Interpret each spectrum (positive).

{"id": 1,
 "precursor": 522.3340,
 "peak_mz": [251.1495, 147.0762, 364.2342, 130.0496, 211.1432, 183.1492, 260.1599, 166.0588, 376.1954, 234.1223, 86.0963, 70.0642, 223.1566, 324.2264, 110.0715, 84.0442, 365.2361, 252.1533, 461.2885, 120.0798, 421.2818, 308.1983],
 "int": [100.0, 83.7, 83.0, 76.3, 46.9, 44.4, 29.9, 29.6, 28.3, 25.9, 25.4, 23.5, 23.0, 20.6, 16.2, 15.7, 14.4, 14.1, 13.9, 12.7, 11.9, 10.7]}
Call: Fragments with one fitting formula: 147.0762 C5H11N2O3+, 130.0496 C5H8NO3+, 86.0963 C5H12N+, 84.0442 C4H6NO+. RT 269 s.

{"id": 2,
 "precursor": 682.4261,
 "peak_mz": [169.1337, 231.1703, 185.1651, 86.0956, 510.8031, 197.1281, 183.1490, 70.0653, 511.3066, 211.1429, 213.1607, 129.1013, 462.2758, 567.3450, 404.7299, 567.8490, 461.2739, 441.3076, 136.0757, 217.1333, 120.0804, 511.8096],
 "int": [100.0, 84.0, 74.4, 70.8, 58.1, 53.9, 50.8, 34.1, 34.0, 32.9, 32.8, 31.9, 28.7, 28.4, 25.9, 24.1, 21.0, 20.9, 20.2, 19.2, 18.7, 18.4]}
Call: Fragments with one fitting formula: 169.1337 C9H17N2O+, 136.0757 C8H10NO+, 70.0653 C4H8N+. RT 270 s.

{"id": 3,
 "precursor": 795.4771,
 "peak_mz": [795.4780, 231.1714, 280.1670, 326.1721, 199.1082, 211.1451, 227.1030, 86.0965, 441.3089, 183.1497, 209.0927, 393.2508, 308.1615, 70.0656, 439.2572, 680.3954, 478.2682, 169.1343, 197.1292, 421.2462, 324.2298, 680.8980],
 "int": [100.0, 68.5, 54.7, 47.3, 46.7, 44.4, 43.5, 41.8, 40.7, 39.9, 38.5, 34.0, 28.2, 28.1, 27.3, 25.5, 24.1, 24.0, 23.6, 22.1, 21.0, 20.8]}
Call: Fragments with one fitting formula: 86.0965 C5H12N+, 70.0656 C4H8N+. RT 273 s.

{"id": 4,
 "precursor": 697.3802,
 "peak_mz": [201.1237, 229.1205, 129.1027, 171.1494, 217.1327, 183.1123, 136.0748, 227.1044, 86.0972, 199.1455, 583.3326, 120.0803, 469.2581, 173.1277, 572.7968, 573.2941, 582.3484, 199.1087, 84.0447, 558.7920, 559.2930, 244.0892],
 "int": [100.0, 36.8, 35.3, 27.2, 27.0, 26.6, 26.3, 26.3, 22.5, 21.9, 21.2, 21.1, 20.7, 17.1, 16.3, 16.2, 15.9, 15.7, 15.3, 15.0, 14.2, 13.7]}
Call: Fragments with one fitting formula: 171.1494 C9H19N2O+, 84.0447 C4H6NO+. RT 274 s.

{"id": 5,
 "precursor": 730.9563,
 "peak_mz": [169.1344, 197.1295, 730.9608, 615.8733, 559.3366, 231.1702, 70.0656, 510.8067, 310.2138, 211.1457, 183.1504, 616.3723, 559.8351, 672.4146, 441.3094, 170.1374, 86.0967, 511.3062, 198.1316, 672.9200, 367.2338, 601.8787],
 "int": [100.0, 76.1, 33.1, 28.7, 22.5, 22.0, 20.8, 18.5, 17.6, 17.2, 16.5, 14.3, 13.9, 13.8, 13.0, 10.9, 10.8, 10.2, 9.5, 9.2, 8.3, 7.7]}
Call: Fragments with one fitting formula: 86.0967 C5H12N+, 70.0656 C4H8N+. RT 275 s.

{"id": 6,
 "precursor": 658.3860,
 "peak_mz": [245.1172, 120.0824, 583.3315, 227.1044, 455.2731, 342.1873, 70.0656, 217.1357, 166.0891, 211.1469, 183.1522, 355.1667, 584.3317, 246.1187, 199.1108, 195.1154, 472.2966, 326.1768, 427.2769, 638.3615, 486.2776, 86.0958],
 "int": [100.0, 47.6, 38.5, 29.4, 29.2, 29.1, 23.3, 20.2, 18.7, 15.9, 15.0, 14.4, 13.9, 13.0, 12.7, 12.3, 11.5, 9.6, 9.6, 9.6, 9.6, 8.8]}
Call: Fragments with one fitting formula: 86.0958 C5H12N+, 70.0656 C4H8N+. RT 284 s.

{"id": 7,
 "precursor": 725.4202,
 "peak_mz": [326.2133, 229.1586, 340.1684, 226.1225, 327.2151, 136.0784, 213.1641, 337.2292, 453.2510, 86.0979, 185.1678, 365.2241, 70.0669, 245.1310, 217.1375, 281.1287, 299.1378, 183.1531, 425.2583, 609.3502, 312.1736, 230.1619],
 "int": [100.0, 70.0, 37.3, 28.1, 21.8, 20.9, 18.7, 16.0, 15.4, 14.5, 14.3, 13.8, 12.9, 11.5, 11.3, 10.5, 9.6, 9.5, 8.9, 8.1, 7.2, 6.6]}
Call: Ranked ion formulas (unconfirmed): C41H61N2O7S+, score 0.11. RT 287 s.

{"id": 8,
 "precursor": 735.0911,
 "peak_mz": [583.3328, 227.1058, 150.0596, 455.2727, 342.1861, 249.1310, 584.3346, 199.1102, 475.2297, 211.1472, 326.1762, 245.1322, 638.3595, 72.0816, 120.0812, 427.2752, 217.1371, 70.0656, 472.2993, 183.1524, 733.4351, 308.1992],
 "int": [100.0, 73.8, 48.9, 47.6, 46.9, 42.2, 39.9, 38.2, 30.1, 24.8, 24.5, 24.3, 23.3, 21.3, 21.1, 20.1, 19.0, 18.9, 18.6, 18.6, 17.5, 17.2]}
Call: Fragments with one fitting formula: 70.0656 C4H8N+. RT 295 s.

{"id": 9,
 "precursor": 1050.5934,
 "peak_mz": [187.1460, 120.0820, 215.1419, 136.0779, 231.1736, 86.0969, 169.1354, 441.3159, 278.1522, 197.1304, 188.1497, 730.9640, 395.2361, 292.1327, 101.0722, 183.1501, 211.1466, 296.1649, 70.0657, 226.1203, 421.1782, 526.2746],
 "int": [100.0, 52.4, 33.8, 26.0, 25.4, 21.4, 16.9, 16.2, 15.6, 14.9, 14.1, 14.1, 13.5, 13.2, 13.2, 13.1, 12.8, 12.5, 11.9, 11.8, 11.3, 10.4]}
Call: Fragments with one fitting formula: 86.0969 C5H12N+, 70.0657 C4H8N+. RT 325 s.

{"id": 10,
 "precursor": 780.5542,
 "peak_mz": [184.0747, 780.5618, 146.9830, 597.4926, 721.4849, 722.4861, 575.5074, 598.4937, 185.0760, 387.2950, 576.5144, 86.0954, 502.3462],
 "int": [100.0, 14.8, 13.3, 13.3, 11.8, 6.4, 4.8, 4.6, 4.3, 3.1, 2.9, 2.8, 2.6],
 "assignment": ["C12H10NO+", "", "C4H4O4P+", "", "", "", "", "", "", "", "", "", ""]}
Call: Tentative composition C42H80NNaO8P+. Class: Glycerophospholipids. RT 506 s.

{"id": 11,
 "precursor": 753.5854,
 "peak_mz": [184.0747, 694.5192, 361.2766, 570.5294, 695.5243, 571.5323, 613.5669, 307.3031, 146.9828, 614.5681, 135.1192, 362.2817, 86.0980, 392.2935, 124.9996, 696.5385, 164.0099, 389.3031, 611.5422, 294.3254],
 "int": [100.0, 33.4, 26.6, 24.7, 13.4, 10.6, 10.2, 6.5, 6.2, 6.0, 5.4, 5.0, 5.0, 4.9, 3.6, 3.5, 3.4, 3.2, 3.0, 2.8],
 "assignment": ["C12H10NO+", "", "", "", "", "", "", "", "", "", "", "", "", "C27H38NO+", "", "", "", "", "", ""]}
Call: Tentative composition C41H83N2NaO6P+. Class: Sphingolipids. RT 566 s.

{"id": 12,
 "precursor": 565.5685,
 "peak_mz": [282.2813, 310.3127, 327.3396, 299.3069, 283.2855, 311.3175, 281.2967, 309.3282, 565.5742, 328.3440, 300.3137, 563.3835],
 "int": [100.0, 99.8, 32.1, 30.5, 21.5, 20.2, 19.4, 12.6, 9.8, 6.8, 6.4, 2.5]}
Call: Tentative composition C36H73N2O2+. The call may need more than this one scan. RT 614 s.

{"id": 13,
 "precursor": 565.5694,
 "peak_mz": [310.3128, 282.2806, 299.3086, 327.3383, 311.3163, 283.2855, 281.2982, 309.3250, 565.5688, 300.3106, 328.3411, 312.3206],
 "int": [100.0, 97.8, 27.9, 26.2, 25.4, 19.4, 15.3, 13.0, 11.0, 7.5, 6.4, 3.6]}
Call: Tentative composition C36H73N2O2+. The call may need more than this one scan. RT 615 s.

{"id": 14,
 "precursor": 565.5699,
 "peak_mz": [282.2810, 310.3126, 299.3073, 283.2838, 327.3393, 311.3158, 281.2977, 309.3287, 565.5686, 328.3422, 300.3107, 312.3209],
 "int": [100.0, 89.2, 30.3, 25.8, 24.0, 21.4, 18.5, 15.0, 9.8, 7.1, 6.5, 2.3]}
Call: Tentative composition C36H73N2O2+. The call may need more than this one scan. RT 620 s.

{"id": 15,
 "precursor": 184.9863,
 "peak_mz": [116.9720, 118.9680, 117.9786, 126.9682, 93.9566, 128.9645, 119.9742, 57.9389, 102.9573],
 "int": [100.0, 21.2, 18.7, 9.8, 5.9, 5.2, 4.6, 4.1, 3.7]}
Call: Reads as inorganic or metal-containing ion. RT 627 s.

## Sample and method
Source given for the study: food metagenome
MS platform: maXis
Preparation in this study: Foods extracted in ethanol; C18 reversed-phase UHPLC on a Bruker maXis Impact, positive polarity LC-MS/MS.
Dose: 10x dilution
Material: food
Method: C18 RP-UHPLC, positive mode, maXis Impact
Extract: ethanol
Title: FOOD Project - Plate 1
Keywords: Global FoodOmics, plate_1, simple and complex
